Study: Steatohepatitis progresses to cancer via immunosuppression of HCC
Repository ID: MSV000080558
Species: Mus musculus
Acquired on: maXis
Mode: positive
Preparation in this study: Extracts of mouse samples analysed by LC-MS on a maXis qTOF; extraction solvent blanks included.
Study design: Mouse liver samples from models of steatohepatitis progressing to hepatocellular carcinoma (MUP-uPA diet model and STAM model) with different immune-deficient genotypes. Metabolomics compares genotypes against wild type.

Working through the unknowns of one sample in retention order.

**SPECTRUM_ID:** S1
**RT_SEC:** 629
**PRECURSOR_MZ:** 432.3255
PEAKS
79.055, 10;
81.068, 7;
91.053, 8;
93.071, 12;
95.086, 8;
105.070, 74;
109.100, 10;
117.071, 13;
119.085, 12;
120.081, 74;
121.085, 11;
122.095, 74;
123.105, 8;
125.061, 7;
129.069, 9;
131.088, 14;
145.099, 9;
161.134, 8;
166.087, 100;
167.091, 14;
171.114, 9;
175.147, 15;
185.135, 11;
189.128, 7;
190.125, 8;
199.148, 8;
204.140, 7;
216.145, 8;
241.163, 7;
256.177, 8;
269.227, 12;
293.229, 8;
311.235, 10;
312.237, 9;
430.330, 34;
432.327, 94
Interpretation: Ion formula probably C30H42NO+.

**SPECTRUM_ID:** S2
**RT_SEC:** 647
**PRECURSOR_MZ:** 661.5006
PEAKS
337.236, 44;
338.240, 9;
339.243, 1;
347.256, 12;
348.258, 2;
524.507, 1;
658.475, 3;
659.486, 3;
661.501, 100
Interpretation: Formula candidates: C35H69N2O9+ (93% of fragment height). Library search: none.

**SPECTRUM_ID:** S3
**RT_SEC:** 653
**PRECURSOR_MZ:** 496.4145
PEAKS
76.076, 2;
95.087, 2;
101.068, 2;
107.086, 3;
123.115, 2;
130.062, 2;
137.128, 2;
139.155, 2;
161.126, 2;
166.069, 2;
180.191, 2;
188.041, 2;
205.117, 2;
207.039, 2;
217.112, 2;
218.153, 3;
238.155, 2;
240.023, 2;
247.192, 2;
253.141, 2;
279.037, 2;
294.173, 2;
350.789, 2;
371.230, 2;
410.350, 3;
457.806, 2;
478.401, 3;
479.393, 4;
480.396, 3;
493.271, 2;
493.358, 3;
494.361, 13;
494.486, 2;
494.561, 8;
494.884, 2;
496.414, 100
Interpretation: Ion formula probably C31H55NNaO2+. This ion alone may not settle the call.

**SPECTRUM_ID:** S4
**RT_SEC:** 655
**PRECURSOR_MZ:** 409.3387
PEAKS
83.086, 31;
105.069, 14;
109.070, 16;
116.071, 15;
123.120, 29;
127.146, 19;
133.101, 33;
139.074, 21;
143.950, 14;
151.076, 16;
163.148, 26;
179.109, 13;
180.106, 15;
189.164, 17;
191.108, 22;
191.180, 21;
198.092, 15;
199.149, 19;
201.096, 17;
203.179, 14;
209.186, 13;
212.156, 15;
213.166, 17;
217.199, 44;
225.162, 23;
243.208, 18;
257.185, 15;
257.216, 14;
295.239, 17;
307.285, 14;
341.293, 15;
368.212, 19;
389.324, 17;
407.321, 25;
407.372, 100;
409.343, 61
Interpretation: Fragments with one fitting formula: 163.148 C12H19+, 133.101 C10H13+, 116.071 C5H10NO2+, 105.069 C8H9+, 83.086 C6H11+. No formula scored well. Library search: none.

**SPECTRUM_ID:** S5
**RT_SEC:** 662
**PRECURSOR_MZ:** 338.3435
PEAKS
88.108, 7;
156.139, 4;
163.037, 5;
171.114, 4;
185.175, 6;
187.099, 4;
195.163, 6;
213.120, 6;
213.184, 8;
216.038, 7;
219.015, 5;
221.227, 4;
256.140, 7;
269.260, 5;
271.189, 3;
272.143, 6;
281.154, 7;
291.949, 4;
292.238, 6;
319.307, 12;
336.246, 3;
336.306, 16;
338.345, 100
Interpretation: Ion formula probably C22H44NO+. This scan alone may not settle the call.

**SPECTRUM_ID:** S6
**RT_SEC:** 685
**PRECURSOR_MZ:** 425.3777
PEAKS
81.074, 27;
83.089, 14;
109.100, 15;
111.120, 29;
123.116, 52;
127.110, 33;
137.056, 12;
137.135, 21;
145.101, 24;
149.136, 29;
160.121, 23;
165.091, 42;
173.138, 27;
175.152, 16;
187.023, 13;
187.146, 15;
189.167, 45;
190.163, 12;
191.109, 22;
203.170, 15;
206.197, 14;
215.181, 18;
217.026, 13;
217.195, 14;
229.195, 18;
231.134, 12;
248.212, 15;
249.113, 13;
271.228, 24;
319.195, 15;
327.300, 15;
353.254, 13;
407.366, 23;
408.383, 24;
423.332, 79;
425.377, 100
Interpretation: Ion formula probably C30H49O+. Much of the strong signal is not assigned to this ion.

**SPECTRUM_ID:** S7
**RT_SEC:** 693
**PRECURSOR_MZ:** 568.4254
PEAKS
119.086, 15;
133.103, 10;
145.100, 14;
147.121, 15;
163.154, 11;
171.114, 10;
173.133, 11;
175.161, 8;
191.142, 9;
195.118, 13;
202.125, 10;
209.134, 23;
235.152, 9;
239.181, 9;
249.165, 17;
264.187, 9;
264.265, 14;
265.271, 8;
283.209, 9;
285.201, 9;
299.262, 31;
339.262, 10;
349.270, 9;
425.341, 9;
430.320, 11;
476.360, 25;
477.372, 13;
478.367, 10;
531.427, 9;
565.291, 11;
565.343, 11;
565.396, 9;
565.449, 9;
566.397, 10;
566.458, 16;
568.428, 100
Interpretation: Fragments with one fitting formula: 173.133 C13H17+, 119.086 C9H11+. No formula scored well. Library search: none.

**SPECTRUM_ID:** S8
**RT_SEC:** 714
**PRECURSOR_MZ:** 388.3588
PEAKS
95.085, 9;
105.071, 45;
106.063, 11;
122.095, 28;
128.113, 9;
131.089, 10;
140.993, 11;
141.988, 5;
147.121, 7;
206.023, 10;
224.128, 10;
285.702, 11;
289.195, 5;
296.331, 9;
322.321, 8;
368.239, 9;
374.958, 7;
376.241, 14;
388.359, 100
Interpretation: Likely formula C26H45NO ([M+H]+, ion C26H46NO+).

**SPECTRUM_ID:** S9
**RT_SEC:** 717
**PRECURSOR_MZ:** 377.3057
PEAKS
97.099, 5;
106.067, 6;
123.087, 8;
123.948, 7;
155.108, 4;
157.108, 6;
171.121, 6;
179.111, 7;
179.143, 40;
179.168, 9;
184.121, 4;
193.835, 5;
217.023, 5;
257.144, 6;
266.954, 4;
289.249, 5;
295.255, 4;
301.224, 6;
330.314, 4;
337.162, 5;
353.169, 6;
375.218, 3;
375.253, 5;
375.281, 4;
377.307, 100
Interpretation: Ion formula probably C24H41O3+. This scan alone may not settle the call.

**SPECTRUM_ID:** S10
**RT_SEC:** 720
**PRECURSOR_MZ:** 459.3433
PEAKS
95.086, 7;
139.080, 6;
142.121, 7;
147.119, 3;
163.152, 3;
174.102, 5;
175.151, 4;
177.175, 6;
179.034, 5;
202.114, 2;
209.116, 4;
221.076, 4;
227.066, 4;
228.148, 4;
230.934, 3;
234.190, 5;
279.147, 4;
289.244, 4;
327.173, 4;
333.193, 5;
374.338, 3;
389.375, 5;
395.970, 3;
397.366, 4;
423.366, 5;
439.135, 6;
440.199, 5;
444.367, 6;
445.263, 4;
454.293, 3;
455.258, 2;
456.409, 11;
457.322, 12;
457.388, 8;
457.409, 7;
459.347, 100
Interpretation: Neutral losses: HCl to 423.366. Fragments with one fitting formula: 95.086 C7H11+. No formula scored well. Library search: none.

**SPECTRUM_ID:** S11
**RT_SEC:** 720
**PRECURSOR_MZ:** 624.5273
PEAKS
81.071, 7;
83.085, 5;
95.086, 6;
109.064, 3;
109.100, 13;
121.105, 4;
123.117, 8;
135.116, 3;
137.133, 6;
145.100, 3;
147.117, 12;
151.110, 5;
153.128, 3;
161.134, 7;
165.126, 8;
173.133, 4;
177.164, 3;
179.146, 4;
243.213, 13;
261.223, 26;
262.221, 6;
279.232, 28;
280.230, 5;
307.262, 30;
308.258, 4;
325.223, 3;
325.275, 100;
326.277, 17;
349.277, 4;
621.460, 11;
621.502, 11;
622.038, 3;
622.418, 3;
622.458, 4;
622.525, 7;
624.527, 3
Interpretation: Fragments with one fitting formula: 161.134 C12H17+, 147.117 C11H15+, 137.133 C10H17+, 123.117 C9H15+, 95.086 C7H11+, 83.085 C6H11+, 81.071 C6H9+. No formula scored well. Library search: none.

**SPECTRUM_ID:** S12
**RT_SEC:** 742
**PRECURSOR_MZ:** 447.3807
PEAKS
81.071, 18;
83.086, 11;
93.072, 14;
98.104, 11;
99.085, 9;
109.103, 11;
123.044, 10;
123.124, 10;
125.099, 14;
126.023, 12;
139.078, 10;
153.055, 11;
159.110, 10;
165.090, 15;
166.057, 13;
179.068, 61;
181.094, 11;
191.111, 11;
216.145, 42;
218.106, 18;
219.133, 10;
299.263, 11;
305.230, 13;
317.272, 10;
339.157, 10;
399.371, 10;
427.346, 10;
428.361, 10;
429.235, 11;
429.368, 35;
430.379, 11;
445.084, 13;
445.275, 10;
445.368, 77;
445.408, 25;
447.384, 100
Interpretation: Fragments with one fitting formula: 83.086 C6H11+, 81.071 C6H9+. No formula scored well. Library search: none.

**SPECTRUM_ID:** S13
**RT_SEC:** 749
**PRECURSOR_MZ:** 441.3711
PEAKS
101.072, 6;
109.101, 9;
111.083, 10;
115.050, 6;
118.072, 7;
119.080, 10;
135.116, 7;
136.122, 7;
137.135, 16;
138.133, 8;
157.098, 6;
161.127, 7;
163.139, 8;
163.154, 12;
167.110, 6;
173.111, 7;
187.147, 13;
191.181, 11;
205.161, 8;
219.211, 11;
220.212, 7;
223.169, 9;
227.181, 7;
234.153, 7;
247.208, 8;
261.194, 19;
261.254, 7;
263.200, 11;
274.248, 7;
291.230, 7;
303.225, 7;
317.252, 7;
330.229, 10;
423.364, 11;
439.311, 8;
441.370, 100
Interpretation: Ion formula probably C30H49O2+. This scan alone may not settle the call.

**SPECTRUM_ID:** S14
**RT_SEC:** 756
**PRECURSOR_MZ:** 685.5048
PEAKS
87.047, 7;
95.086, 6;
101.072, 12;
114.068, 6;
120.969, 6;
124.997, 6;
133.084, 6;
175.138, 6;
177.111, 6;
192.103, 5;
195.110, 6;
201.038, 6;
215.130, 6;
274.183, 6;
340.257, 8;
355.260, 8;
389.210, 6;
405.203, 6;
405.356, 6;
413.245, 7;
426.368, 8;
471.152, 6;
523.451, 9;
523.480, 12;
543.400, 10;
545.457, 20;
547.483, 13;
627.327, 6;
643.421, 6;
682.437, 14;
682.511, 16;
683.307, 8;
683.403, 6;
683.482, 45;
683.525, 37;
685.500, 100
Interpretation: Neutral losses: C6H10O5 to 523.451. Fragments with one fitting formula: 101.072 C4H9N2O+, 95.086 C7H11+. No formula scored well. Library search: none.

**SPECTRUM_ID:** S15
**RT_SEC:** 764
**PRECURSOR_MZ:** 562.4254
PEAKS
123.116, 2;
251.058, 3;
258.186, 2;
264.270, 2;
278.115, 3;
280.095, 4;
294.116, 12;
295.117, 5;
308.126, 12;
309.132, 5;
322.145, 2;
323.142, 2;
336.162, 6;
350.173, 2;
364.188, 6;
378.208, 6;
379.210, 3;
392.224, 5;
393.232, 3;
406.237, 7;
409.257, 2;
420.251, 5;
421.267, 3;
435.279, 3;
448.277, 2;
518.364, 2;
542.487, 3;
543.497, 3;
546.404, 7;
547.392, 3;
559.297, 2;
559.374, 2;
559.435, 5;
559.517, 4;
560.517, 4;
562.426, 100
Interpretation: Fragments with one fitting formula: 123.116 C9H15+. Formula candidates: C30H61NO6P+ (59% of fragment height). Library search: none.

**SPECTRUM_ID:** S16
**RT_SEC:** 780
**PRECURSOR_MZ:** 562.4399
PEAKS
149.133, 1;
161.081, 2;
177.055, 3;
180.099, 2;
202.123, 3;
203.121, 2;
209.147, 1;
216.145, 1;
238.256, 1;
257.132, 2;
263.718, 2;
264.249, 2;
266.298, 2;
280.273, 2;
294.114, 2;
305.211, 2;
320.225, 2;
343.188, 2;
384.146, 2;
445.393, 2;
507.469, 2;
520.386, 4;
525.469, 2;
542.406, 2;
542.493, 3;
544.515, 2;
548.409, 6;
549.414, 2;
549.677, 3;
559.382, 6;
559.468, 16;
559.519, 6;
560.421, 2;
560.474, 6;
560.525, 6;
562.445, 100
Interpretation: Fragments with one fitting formula: 149.133 C11H17+. No formula scored well. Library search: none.
